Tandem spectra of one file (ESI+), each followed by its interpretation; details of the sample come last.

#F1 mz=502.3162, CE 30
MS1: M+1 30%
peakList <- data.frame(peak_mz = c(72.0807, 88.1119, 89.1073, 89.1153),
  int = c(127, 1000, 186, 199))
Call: Fragments with one fitting formula: 89.1073 C4H13N2+, 88.1119 C5H14N+, 72.0807 C4H10N+. Formula: undetermined. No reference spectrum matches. Retention time: 1.2 min.

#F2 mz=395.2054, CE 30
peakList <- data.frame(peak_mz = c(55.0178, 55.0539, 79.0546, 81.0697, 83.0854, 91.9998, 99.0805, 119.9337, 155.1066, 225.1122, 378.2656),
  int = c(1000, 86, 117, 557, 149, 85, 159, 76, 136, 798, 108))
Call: Ion formula probably C21H31O7+. Retention time: 1.2 min.
Peaks:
55.0178 = C3H3O+
55.0539 = C4H7+
79.0546 = C6H7+
81.0697 = C6H9+
83.0854 = C6H11+
99.0805 = C6H11O+
155.1066 = C9H15O2+
225.1122 = C12H17O4+ (C9H14O3 lost)

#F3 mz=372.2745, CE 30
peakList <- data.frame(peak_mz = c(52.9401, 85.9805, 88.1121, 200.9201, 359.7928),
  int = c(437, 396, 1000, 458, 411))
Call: Ion formula probably C20H38NO5+. Much of the strong signal is not assigned to this ion. Retention time: 1.1 min.

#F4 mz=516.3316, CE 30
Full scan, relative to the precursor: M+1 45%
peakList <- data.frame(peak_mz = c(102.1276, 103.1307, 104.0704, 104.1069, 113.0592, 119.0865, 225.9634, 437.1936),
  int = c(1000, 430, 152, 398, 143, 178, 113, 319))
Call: Fragments with one fitting formula: 113.0592 C6H9O2+, 104.1069 C5H14NO+, 104.0704 C4H10NO2+, 102.1276 C6H16N+. Formula: undetermined. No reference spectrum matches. Retention time: 1.2 min.

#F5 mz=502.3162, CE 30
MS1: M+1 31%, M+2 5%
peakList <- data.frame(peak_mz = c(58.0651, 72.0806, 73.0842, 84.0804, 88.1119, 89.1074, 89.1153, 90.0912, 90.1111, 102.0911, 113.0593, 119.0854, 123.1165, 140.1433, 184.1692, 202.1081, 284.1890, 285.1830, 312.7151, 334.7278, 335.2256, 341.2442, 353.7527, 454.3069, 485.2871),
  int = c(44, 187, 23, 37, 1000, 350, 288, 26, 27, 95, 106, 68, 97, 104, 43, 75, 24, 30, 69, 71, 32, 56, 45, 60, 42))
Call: Fragments with one fitting formula: 140.1433 C9H18N+, 123.1165 C9H15+, 119.0854 C9H11+, 113.0593 C6H9O2+, 102.0911 C5H12NO+, 89.1074 C4H13N2+, 88.1119 C5H14N+, 72.0806 C4H10N+. Formula: undetermined. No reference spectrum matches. Retention time: 1.2 min.

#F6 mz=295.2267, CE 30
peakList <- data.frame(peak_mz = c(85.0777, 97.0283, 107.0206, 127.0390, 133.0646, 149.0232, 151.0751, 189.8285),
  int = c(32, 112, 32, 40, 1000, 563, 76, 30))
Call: C18H31O3+; most likely C18H30O3 as [M+H]+. No structure assigned. The spectrum may be mixed. Retention time: 1.1 min.
Peaks:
97.0283 = C5H5O2+ (C13H26O lost)
133.0646 = C9H9O+ (C9H22O2 lost)
151.0751 = C9H11O2+ (C9H20O lost)

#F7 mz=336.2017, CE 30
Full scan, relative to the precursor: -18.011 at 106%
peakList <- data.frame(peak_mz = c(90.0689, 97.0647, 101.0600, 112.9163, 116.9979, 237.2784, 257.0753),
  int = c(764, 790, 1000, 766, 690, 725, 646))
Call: Ion formula C15H30NO7+; adduct and structure open. A better scan would help confirm this. Much of the strong signal is not assigned to this ion. Retention time: 1.2 min.

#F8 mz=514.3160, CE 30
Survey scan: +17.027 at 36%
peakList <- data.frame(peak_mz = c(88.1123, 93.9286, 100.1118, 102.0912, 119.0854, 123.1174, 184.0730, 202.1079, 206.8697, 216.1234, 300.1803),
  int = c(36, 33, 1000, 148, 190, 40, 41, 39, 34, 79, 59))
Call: Ion formula probably C30H44NO6+. A better scan would help confirm this. Retention time: 1.2 min.
Peaks:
100.1118 = C6H14N+
102.0912 = C5H12NO+
119.0854 = C9H11+
216.1234 = C10H18NO4+
300.1803 = C15H26NO5+

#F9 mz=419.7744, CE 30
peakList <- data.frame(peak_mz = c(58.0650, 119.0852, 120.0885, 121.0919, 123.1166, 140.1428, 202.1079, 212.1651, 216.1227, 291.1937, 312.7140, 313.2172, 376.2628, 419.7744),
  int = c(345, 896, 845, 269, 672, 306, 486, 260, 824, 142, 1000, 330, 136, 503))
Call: Likely multiply charged ion. This ion alone may not settle the call. Retention time: 1.2 min.

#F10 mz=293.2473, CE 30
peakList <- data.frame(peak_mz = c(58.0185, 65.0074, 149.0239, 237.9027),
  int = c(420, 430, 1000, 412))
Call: Ion formula probably C19H33O2+. A better scan would help confirm this. Much of the strong signal is not assigned to this ion. Retention time: 1.2 min.

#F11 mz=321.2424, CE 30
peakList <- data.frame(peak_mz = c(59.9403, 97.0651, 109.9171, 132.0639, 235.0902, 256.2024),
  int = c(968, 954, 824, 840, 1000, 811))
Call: Ion formula probably C20H33O3+. A better scan would help confirm this. Much of the strong signal is not assigned to this ion. Retention time: 1.2 min.

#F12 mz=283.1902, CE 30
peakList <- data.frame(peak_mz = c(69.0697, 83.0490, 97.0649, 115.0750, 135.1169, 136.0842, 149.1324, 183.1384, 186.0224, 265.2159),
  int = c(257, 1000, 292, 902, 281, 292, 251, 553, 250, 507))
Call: Ion formula probably C16H27O4+. The spectrum may be mixed. Retention time: 1.2 min.
Peaks:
69.0697 = C5H9+
83.0490 = C5H7O+
97.0649 = C6H9O+ (C10H18O3 lost)
115.0750 = C6H11O2+ (C10H16O2 lost)
135.1169 = C10H15+ (C6H12O4 lost)
149.1324 = C11H17+ (C5H10O4 lost)
183.1384 = C11H19O2+ (C5H8O2 lost)

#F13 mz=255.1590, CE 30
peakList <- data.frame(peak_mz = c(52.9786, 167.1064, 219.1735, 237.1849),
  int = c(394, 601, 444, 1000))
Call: Ion formula probably C14H23O4+. A better scan would help confirm this. Much of the strong signal is not assigned to this ion. Retention time: 1.2 min.

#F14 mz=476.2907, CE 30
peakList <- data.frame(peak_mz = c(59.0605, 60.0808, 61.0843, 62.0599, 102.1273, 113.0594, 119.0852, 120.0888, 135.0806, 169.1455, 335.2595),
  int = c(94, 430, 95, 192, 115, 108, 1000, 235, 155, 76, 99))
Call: Candidate ion formulas, none certain: C29H38N3O3+ 0.65. Top candidate: [M+H]+ of C29H37N3O3. Under C29H38N3O3+: main product ions: 135.0806 C9H11O+, 119.0852 C9H11+, 113.0594 C6H9O2+, 102.1273 C6H16N+, 62.0599 C2H8NO+, 60.0808 C3H10N+, 59.0605 C2H7N2+. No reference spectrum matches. Retention time: 1.2 min.

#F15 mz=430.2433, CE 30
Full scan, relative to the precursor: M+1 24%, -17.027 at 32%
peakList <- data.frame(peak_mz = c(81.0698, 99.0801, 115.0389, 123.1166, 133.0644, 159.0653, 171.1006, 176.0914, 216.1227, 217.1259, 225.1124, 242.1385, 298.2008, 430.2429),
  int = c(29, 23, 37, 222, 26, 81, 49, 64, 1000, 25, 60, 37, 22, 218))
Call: [M+H]+ of C21H35NO8, probably COC(=O)CCC(=O)OCCN1C(C)(C)CC(OC(=O)CCC(=O)OC)CC1(C)C. Class: Carboxylic acids and derivatives. Retention time: 1.2 min.
Ranked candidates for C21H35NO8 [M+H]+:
COC(=O)CCC(=O)OCCN1C(C)(C)CC(OC(=O)CCC(=O)OC)CC1(C)C (0.76)
other (0.24)
Peaks:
123.1166 = C9H15+
159.0653 = C7H11O4+ (*CCOC(=O)CCC(=O)OC)
171.1006 = C9H15O3+
176.0914 = C7H14NO4+
216.1227 = C10H18NO4+
225.1124 = C12H17O4+
430.2429 = precursor

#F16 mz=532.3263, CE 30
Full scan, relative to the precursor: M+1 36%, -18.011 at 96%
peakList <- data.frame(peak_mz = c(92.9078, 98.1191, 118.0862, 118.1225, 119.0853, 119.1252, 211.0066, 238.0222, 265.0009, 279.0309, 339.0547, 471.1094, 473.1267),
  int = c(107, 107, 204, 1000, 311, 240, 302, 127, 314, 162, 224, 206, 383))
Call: Fragments with one fitting formula: 119.0853 C9H11+, 118.1225 C6H16NO+, 118.0862 C5H12NO2+. Formula: undetermined. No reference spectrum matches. Retention time: 1.2 min.

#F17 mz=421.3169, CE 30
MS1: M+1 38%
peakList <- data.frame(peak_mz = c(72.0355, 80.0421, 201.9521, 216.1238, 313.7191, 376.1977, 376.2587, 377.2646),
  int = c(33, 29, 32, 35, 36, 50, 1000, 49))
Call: Ion formula probably C23H41N4O3+. A better scan would help confirm this. Retention time: 1.2 min.
Peaks:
376.2587 = C21H34N3O3+ (C2H7N lost)

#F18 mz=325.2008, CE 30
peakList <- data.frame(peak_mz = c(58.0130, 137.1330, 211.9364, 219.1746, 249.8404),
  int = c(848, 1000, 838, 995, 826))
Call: Ion formula probably C18H29O5+. A better scan would help confirm this. The spectrum may be mixed. Retention time: 1.1 min.

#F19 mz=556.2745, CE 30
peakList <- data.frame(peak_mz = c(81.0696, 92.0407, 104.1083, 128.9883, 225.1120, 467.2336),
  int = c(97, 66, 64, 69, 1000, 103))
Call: C27H42NO11+; most likely C27H38O11 as [M+NH4]+. No structure assigned. Class: Carboxylic acids and derivatives. Retention time: 1.2 min.
Ranked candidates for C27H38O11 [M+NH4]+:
C=CC(=O)OCC(CC)(COCCC(=O)OCC(CC)(COC(=O)C=C)COC(=O)C=C)COC(=O)C=C (0.46)
C=CC(=O)OCCC(=O)OCC(CC)(COCC(CC)(COC(=O)C=C)COC(=O)C=C)COC(=O)C=C (in silico) (0.04)
other (0.50)
Peaks:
81.0696 = C6H9+
225.1120 = C12H17O4+

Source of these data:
Mass spectrometer: Thermo Orbitrap ID-X Tribrid
Sample: run type: pooled QC; method: positive mode lipidomics, C18; material: Worms; chromatography: Reversed phase; Thermo Accucore Vanquish C18+ UHPLC (100 x 2.1mm, 1.5um)
Project: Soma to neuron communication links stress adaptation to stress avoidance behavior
